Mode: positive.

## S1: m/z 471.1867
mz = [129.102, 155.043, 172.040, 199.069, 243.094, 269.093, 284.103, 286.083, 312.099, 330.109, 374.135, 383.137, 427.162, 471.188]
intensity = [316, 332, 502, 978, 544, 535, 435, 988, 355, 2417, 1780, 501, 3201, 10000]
assignment = ["C6H13N2O+", "C4H8N2NaO3+", "C5H11NNaO2S+", "C6H12N2NaO4+", "", "", "", "C9H17N3NaO4S+ loss of C9H15NO3", "C11H19N3NaO4S+ loss of C7H13NO3", "C11H21N3NaO5S+ loss of C7H11NO2", "C13H25N3NaO6S+ loss of C5H7NO", "", "C16H28N4NaO6S+ loss of C2H4O", "precursor"]
-> Likely CSCCC(NC(=O)C(NC(=O)C(N)C(C)O)C(C)O)C(=O)N1CCCC1C(=O)O or a close isomer (C18H32N4O7S, [M+Na]+). Likely class: Carboxylic acids and derivatives. RT 1.6 min.
Candidates for C18H32N4O7S [M+Na]+, with the chance of each: CSCCC(NC(=O)C(NC(=O)C(N)C(C)O)C(C)O)C(=O)N1CCCC1C(=O)O, p=74% | not listed, p=26%

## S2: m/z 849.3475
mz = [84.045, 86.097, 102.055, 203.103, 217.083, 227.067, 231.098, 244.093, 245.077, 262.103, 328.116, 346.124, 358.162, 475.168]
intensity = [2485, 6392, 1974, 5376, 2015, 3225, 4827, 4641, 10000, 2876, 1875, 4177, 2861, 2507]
assignment = ["C4H6NO+", "C5H12N+", "C4H8NO2+", "C8H15N2O4+", "", "C9H11N2O5+", "", "C9H14N3O5+", "C9H13N2O6+", "C9H16N3O6+", "C14H14N7O3+", "C13H20N3O8+", "", ""]
-> Ion C33H53N8O18+, likely [M+H]+ of C33H52N8O18; structure open. RT 1.5 min.

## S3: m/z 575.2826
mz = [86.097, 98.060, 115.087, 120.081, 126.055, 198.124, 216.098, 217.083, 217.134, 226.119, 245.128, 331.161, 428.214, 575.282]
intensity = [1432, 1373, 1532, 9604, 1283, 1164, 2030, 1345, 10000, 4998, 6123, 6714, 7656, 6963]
assignment = ["C5H12N+", "C5H8NO+", "C5H11N2O+", "C8H10N+", "C6H8NO2+", "C9H16N3O2+", "C8H14N3O4+", "", "C13H17N2O+", "C10H16N3O3+", "C14H17N2O2+", "C13H23N4O6+", "C18H30N5O7+ loss of C9H9NO", "precursor"]
-> Likely NC(=O)CCC(NC(=O)C1CCCN1C(=O)C1CCCN1C(=O)C(N)Cc1ccccc1)C(=O)NC(CO)C(=O)O or a close isomer (C27H38N6O8, [M+H]+). Likely class: Polypeptides. RT 1.5 min.
Candidates for C27H38N6O8 [M+H]+, with the chance of each: NC(=O)CCC(NC(=O)C1CCCN1C(=O)C1CCCN1C(=O)C(N)Cc1ccccc1)C(=O)NC(CO)C(=O)O, p=78% | not listed, p=22%

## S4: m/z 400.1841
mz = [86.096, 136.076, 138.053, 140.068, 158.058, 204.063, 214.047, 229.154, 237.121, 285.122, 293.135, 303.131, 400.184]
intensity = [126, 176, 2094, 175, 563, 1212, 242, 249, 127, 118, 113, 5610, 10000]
assignment = ["", "", "C5H9NNaO2+", "", "C8H9NNaO+", "C9H11NNaO3+ loss of C10H16N2O2", "C10H9NNaO3+ loss of C9H18N2O2", "C11H21N2O3+ loss of C8H6NNaO2", "", "", "", "C14H20N2NaO4+ loss of C5H7NO", "precursor"]
-> [M+Na]+ of C19H27N3O5; a weak lead is Tyr-Val-Pro, CC(C)C(NC(=O)C(N)Cc1ccc(O)cc1)C(=O)N1CCCC1C(=O)O or something close to it. Likely class: Carboxylic acids and derivatives. RT 1.6 min.
Candidates for C19H27N3O5 [M+Na]+, with the chance of each: Tyr-Val-Pro, CC(C)C(NC(=O)C(N)Cc1ccc(O)cc1)C(=O)N1CCCC1C(=O)O, p=19% | Val-Tyr-Pro, CC(C)C(N)C(=O)NC(Cc1ccc(O)cc1)C(=O)N1CCCC1C(=O)O, p=12% | not listed, p=69%

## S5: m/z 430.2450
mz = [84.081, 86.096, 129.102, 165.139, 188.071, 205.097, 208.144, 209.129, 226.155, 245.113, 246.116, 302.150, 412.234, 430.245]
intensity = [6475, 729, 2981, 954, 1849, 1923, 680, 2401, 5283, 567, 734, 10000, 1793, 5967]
assignment = ["C5H10N+", "C5H12N+", "C6H13N2O+", "C10H17N2+", "C11H10NO2+", "C11H13N2O2+", "C11H18N3O+", "C11H17N2O2+", "C11H20N3O2+", "", "", "C16H20N3O3+ loss of C6H12N2O", "C22H30N5O3+ loss of H2O", "precursor"]
-> Likely NCCCCC(N)C(=O)N1CCCC1C(=O)NC(Cc1c[nH]c2ccccc12)C(=O)O or a close isomer (C22H31N5O4, [M+H]+). Likely class: Carboxylic acids and derivatives. RT 1.5 min.
Candidates for C22H31N5O4 [M+H]+, with the chance of each: NCCCCC(N)C(=O)N1CCCC1C(=O)NC(Cc1c[nH]c2ccccc12)C(=O)O, p=72% | not listed, p=28%

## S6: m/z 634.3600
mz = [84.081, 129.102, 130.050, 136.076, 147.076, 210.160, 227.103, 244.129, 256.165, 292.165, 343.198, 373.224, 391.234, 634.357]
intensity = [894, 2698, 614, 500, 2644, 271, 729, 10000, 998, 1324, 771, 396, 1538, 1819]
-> Candidate ion formulas, none certain: C35H48N5O6+, score 0.11. Fragments with one fitting formula: 147.076 C5H11N2O3+, 130.050 C5H8NO3+, 129.102 C6H13N2O+, 84.081 C5H10N+. RT 1.6 min.

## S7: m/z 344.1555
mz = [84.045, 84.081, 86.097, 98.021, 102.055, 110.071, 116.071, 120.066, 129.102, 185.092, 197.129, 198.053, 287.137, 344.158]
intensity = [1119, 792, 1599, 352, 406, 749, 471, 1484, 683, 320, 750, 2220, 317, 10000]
assignment = ["C4H6NO+", "C5H10N+", "C5H12N+", "C2H5NNaO2+", "C4H8NO2+", "C5H8N3+", "C5H10NO2+", "C4H10NO3+", "C6H13N2O+", "C8H13N2O3+ loss of C8H10NNaO", "C10H17N2O2+ loss of C6H6NNaO2", "C10H9NNaO2+ loss of C6H14N2O2", "C14H20N2NaO3+ loss of C2H3NO", "precursor"]
-> Best ion formula, uncertain: C16H23N3NaO4+. RT 1.5 min.

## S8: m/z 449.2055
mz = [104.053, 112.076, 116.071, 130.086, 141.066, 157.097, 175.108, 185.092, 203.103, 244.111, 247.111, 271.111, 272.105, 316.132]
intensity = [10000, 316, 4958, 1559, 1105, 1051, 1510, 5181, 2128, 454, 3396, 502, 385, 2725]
assignment = ["C4H10NS+", "", "C5H10NO2+", "C6H12NO2+", "C6H9N2O2+", "C7H13N2O2+", "C7H15N2O3+", "C8H13N2O3+", "C8H15N2O4+", "C10H18N3O2S+", "C10H19N2O3S+", "C12H19N2O3S+ loss of C6H14N2O4", "", "C13H22N3O4S+ loss of C5H11NO3"]
-> [M+H]+ of C18H32N4O7S; a weak lead is CSCCC(NC(=O)C(NC(=O)C(N)C(C)O)C(C)O)C(=O)N1CCCC1C(=O)O or something close to it. Likely class: Carboxylic acids and derivatives. RT 1.6 min.
Candidates for C18H32N4O7S [M+H]+, with the chance of each: CSCCC(NC(=O)C(NC(=O)C(N)C(C)O)C(C)O)C(=O)N1CCCC1C(=O)O, p=55% | not listed, p=45%

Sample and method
Listed for the study as a whole: Pseudomonas, Bacillus
Instrument: Q Exactive
Time: 24 hours
Medium: LB
Data set: Pseud Bac timecourse
